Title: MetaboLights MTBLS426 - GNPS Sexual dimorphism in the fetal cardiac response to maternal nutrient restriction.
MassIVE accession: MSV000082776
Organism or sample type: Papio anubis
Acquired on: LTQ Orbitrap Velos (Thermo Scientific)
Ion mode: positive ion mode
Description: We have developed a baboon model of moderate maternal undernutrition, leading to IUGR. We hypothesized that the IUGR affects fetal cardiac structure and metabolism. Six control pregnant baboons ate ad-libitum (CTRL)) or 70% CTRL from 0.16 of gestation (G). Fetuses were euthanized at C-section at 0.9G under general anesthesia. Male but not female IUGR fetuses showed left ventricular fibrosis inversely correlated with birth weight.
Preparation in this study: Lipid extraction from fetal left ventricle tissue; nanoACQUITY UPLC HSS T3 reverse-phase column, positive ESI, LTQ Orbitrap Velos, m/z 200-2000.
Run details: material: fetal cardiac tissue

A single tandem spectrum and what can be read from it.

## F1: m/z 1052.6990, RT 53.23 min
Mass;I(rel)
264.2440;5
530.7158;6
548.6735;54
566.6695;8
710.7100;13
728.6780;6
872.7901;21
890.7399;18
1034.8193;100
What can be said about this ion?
Tentative composition C54H102NO18+. This scan alone may not settle the call. Much of the strong signal is not assigned to this ion.
